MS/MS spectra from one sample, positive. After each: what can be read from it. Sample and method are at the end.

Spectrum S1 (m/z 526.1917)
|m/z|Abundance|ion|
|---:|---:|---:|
|167.0896|14||
|166.0862|97|C9H12NO2+|
|121.0842|13||
|120.0810|100|C8H10N+|
Tentative composition C24H32NO12+. Eluted at 36 s.

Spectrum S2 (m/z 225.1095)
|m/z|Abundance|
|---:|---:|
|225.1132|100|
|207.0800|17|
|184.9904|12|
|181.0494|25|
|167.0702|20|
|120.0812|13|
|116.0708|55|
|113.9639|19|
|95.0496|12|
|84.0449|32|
By mass alone: 116.0708 C5H10NO2+. Eluted at 37 s.

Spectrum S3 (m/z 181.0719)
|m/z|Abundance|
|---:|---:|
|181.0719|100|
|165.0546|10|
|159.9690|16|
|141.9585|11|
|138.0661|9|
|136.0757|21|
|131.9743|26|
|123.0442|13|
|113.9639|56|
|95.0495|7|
Tentative composition C7H9N4O2+. Eluted at 37 s.

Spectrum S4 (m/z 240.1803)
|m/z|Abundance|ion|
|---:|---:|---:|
|196.1258|11||
|195.1227|100|C8H19O5+ (loss of C2H7N)|
|177.1122|8|C8H17O4+ (loss of C2H9NO)|
|151.0965|5|C6H15O4+ (piece *OCCOCCOCCO)|
|134.0893|5||
|133.0860|35||
|107.0706|6|C4H11O3+ (piece *OCCOCCO)|
|90.0635|5||
|89.0602|61|C4H9O2+ (loss of C6H17NO3)|
Likely 3,6,9,12-Tetraoxatetradecan-1-ol, CCOCCOCCOCCOCCO (C10H22O5, [M+NH4]+). Eluted at 38 s.
Candidates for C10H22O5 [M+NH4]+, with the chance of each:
  3,6,9,12-Tetraoxatetradecan-1-ol, CCOCCOCCOCCOCCO: 0.73
  other: 0.27

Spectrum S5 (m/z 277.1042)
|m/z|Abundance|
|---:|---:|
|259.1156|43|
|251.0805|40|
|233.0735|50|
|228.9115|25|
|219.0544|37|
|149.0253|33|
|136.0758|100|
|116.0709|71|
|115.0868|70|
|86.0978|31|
By mass alone: 136.0758 C8H10NO+, 116.0709 C5H10NO2+, 115.0868 C5H11N2O+. Often a marker: 136.0758 (tyrosine immonium); isomers are possible. Eluted at 38 s.

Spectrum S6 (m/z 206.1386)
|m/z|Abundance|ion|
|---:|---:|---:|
|206.1385|87|C9H20NO4+ (precursor)|
|188.1281|43|C9H18NO3+ (loss of H2O)|
|171.0677|8||
|170.1175|20|C9H16NO2+ (loss of 2 H2O)|
|166.0864|11||
|120.0810|37|C8H10N+ (loss of CH10O4)|
|103.0758|7|C5H11O2+ (piece *C(O)C(C)(C)CO)|
|102.0554|30|C4H8NO2+ (piece *C(=O)NCCCO)|
|95.0496|8|C6H7O+ (loss of C3H13NO3)|
|76.0763|100|C3H10NO+ (loss of C6H10O3)|
Likely Dexpanthenol, CC(C)(CO)C(O)C(=O)NCCCO (C9H19NO4, [M+H]+). Eluted at 39 s.
Candidates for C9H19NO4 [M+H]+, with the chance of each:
  Dexpanthenol, CC(C)(CO)C(O)C(=O)NCCCO: 0.78
  other: 0.22

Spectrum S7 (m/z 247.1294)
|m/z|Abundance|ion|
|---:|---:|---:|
|247.1319|25|C10H19N2O5+ (precursor)|
|212.0917|40|C10H14NO4+ (loss of H2O + NH3)|
|201.1233|72|C9H17N2O3+ (loss of CH2O2)|
|187.1078|27|C8H15N2O3+ (loss of C2H4O2)|
|166.0862|45|C9H12NO2+ (loss of CH7NO3)|
|141.1023|34|C7H13N2O+ (loss of C3H6O4)|
|132.1020|80|C6H14NO2+ (loss of C4H5NO3)|
|124.0873|27||
|88.0399|39|C3H6NO2+ (loss of C7H13NO3)|
|86.0970|100|C5H12N+ (loss of C5H7NO5)|
C10H19N2O5+; most likely C10H18N2O5 as [M+H]+. No structure assigned. Eluted at 39 s.
Candidates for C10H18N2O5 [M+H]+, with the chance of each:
  aspartylleucine, CC(C)CC(NC(=O)C(N)CC(=O)O)C(=O)O: 0.30
  Asp-Ile, CCC(C)C(NC(=O)C(N)CC(=O)O)C(=O)O: 0.23
  other: 0.47

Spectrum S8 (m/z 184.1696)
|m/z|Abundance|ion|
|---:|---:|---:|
|184.1695|19|C11H22NO+ (precursor)|
|166.0860|7||
|153.0546|12||
|126.0915|33|C7H12NO+ (loss of C4H10)|
|125.1075|9||
|125.0599|17||
|117.9800|11||
|113.9640|7||
|102.0918|100|C5H12NO+ (loss of C6H10)|
|98.0605|10|C5H8NO+ (loss of C6H14)|
C11H22NO+; most likely C11H21NO as [M+H]+. No structure assigned. Eluted at 39 s.

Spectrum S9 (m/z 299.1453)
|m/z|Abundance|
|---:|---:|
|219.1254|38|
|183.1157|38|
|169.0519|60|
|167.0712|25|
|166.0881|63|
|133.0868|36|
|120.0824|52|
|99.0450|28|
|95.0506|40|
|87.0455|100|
By mass alone: 133.0868 C6H13O3+. Often a marker: 133.0868 (polyethylene glycol unit); isomers are possible. Eluted at 40 s.

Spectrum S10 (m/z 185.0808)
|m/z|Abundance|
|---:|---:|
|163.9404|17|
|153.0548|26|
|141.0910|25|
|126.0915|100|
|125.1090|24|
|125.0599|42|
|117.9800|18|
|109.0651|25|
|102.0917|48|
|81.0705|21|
C9H13O4+; most likely C9H12O4 as [M+H]+. No structure assigned. Eluted at 42 s.

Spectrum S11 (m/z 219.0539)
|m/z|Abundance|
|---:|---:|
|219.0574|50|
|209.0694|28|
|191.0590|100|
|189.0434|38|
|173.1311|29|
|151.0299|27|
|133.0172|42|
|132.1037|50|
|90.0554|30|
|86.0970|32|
Reads as iron adduct ion (FeC5H15N4O2+). A better scan would help confirm this. Eluted at 42 s.

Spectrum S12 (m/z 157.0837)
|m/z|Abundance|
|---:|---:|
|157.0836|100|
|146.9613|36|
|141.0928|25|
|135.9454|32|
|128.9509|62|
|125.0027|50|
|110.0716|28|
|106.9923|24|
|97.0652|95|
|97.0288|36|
Tentative composition C6H14NaO3+. The call may need more than this one scan. Much of the strong signal is not assigned to this ion. Eluted at 44 s.

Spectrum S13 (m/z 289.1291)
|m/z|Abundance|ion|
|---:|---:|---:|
|289.1291|100|C14H17N4O3+ (precursor)|
|231.0842|9||
|230.0811|62|C13H12NO3+ (loss of CH5N3)|
|212.0708|12|C13H10NO2+ (loss of CH7N3O)|
|176.1184|10|C10H14N3+ (loss of C4H3NO3)|
|139.0390|47|C7H7O3+ (loss of C7H10N4)|
|135.0441|18|C8H7O2+ (loss of C6H10N4O)|
|131.0818|9|C5H11N2O2+ (loss of C9H6N2O)|
|123.0443|28|C7H7O2+ (loss of C7H10N4O)|
|86.0971|12|C5H12N+|
C14H17N4O3+; most likely C14H16N4O3 as [M+H]+. No structure assigned. Eluted at 44 s.

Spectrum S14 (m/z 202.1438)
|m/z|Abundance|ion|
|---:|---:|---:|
|184.1360|80||
|132.1020|58|C6H14NO2+ (loss of C4H6O)|
|129.0548|59|C6H9O3+ (loss of C4H11N)|
|111.0444|100|C6H7O2+ (loss of C4H13NO)|
|101.0601|65|C5H9O2+ (loss of C5H11NO)|
|99.0445|58|C5H7O2+ (loss of C5H13NO)|
|87.0446|31|C4H7O2+ (loss of C6H13NO)|
|86.0970|48|C5H12N+ (loss of C5H8O3)|
|86.0606|77|C4H8NO+ (loss of C6H12O2)|
|83.0498|33|C5H7O+ (loss of C5H13NO2)|
C10H20NO3+; most likely C10H19NO3 as [M+H]+. No structure assigned. Eluted at 46 s.

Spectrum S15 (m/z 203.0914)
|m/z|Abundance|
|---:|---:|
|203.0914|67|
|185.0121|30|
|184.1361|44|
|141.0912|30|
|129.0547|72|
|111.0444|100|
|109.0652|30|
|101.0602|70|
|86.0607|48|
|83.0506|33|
By mass alone: 141.0912 C8H13O2+, 129.0547 C6H9O3+, 111.0444 C6H7O2+, 109.0652 C7H9O+, 101.0602 C5H9O2+, 86.0607 C4H8NO+. Eluted at 47 s.

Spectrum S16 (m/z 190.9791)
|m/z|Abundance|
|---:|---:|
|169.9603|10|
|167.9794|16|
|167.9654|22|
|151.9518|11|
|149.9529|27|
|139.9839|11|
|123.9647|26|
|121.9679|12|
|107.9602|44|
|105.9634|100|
Reads as inorganic or metal-containing ion. Eluted at 47 s.

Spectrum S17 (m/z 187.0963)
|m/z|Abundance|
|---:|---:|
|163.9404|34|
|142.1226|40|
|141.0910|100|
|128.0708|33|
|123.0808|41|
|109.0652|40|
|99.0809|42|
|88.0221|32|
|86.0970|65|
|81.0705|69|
Mass differences fit CH2O2 to 141.0910, CH2O2 + H2O to 123.0808. By mass alone: 141.0910 C8H13O2+, 128.0708 C6H10NO2+, 123.0808 C8H11O+, 109.0652 C7H9O+, 99.0809 C6H11O+, 81.0705 C6H9+. Eluted at 48 s.

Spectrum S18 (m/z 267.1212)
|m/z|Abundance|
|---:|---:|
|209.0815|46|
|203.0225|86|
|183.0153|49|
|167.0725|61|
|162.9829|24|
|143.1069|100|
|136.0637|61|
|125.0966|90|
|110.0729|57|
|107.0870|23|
By mass alone: 143.1069 C8H15O2+, 125.0966 C8H13O+. Eluted at 48 s.

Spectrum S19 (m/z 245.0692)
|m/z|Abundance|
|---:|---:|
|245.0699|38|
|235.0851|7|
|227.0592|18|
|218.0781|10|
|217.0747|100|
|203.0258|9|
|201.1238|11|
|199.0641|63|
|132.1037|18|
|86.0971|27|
Reads as metal adduct ion. A better scan would help confirm this. Eluted at 50 s.

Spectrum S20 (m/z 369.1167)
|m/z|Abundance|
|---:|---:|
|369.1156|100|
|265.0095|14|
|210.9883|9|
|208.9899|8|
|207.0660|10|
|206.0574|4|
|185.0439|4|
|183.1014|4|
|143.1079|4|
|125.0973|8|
The ion is C15H22NaO9+. A better scan would help confirm this. Eluted at 50 s.

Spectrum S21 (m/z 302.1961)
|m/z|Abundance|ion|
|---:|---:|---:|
|302.1964|76|C15H28NO5+ (precursor)|
|165.0571|12||
|151.0390|66|C8H7O3+ (loss of C7H21NO2)|
|147.0441|12|C9H7O2+ (loss of C6H21NO3)|
|139.0390|12|C7H7O3+ (loss of C8H21NO2)|
|132.1017|11|C6H14NO2+ (loss of C9H14O3)|
|123.1171|25|C9H15+ (loss of C6H13NO5)|
|123.0457|22||
|102.0917|100|C5H12NO+|
|86.0969|20|C5H12N+|
[M+H]+ of C15H27NO5; best candidate, uncertain: CC1(C)CC(OC(=O)CCC(=O)O)CC(C)(C)N1CCO. Eluted at 51 s.
Candidates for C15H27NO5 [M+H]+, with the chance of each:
  CC1(C)CC(OC(=O)CCC(=O)O)CC(C)(C)N1CCO: 0.69
  other: 0.31

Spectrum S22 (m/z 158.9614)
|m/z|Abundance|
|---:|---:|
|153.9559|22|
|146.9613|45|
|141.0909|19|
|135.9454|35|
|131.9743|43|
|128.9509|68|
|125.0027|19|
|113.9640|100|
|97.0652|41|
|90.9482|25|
Reads as inorganic or metal-containing ion. Eluted at 52 s.

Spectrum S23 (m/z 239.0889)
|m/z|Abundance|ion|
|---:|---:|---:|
|239.0928|13||
|195.1227|8||
|177.1120|4||
|151.0963|3||
|134.0909|3||
|133.0860|42|C6H13O3+ (loss of C4H3NaO2)|
|90.0645|5||
|89.0602|100|C4H9O2+ (loss of C6H7NaO3)|
C10H16NaO5+; most likely C10H16O5 as [M+Na]+. No structure assigned. A better scan would help confirm this. Eluted at 53 s.

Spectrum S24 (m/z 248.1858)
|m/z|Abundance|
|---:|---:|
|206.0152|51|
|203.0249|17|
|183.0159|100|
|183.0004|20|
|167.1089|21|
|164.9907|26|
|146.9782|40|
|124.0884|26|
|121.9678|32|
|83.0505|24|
Tentative composition C12H26NO4+. A better scan would help confirm this. Much of the strong signal is not assigned to this ion. Eluted at 54 s.

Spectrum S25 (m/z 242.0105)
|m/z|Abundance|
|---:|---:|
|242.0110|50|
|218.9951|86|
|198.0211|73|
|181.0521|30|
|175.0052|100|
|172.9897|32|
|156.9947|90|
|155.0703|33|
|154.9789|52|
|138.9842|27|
Reads as iron adduct ion (FeC8H12NO4+). Eluted at 54 s.

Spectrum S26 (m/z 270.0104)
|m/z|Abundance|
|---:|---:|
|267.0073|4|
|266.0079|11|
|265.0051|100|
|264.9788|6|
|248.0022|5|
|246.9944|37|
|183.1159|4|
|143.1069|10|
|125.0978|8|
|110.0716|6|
Unknown. Eluted at 54 s.

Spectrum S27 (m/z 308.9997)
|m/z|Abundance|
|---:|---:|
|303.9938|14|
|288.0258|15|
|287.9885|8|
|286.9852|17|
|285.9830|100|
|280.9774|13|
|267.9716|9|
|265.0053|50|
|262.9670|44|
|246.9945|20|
Reads as iron adduct ion (FeC11H13N2O3S+). Eluted at 54 s.

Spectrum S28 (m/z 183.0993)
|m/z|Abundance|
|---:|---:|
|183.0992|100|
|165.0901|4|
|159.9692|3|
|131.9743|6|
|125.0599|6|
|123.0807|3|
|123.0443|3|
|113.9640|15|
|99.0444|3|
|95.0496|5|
Mass differences fit H2O to 165.0901. By mass alone: 125.0599 C7H9O2+, 123.0443 C7H7O2+. Eluted at 55 s.

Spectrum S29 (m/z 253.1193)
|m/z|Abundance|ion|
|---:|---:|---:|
|253.1206|21|C12H17N2O4+ (precursor)|
|235.1086|7|C12H15N2O3+ (loss of H2O)|
|210.0144|6||
|207.1129|22|C11H15N2O2+ (loss of CH2O2)|
|167.0896|12||
|166.0863|100|C9H12NO2+ (loss of C3H5NO2)|
|125.0963|8|C8H13O+ (loss of C4H4N2O3)|
|121.0847|7||
|120.0810|76|C8H10N+ (loss of C4H7NO4)|
|103.0403|5||
Likely Ser-phe, NC(CO)C(=O)NC(Cc1ccccc1)C(=O)O or a close isomer (C12H16N2O4, [M+H]+). Eluted at 56 s.
Candidates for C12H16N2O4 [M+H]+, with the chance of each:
  Ser-phe, NC(CO)C(=O)NC(Cc1ccccc1)C(=O)O: 0.88
  other: 0.12

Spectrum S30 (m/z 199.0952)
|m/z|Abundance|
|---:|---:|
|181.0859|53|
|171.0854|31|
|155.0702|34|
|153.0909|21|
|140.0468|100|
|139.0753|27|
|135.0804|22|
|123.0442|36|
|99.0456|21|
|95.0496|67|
Mass differences fit H2O to 181.0859, CH2O2 to 153.0909, C2H4O2 to 139.0753, CH2O2 + H2O to 135.0804. By mass alone: 123.0442 C7H7O2+, 95.0496 C6H7O+. Eluted at 56 s.

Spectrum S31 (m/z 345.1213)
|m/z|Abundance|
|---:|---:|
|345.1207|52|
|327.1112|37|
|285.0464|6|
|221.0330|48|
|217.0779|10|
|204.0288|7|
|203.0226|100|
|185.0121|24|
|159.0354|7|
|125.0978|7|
Mass differences fit H2O to 327.1112. Tentative formulas, best first: C14H22N2O6P+ (score 0.58, explains 68%). The first would be C14H21N2O6P as [M+H]+. Assuming C14H22N2O6P+: main product ions: 327.1112 C14H20N2O5P+, 221.0330 C6H10N2O5P+, 203.0226 C6H8N2O4P+, 185.0121 C6H6N2O3P+. Eluted at 57 s.

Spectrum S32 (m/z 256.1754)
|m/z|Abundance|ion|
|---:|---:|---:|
|240.1521|10||
|239.1487|76|C10H23O6+ (loss of NH3)|
|239.1278|5||
|195.1253|5||
|177.1148|12||
|151.0987|5||
|134.0912|7||
|133.0860|67|C6H13O3+ (loss of C4H13NO3)|
|90.0644|4||
|89.0602|100|C4H9O2+ (loss of C6H17NO4)|
Tentative composition C10H26NO6+. A better scan would help confirm this. Eluted at 57 s.
Candidates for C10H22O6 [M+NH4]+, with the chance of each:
  pentaethylene glycol, OCCOCCOCCOCCOCCO: 0.14
  other: 0.86

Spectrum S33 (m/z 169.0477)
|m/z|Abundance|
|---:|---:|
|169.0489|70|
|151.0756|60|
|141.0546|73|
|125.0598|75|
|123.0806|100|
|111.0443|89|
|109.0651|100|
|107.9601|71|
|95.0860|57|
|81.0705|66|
By mass alone: 141.0546 C7H9O3+, 125.0598 C7H9O2+. Eluted at 58 s.

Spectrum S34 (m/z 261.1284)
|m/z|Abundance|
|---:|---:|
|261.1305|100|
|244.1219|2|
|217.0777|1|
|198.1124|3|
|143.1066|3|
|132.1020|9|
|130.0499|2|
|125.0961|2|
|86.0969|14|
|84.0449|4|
By mass alone: 143.1066 C8H15O2+, 132.1020 C6H14NO2+, 130.0499 C5H8NO3+, 125.0961 C8H13O+, 86.0969 C5H12N+, 84.0449 C4H6NO+. Often a marker: 86.0969 (leucine or isoleucine immonium), 84.0449 (glutamate or glutamine fragment); isomers are possible. Eluted at 59 s.

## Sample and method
Listed for the study as a whole: Homo sapiens, environmental samples
Instrument: Orbitrap (Q-Exactive)
Preparation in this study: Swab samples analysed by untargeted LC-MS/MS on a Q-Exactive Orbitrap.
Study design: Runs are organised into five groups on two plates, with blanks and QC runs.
Run details: material: swab
Repository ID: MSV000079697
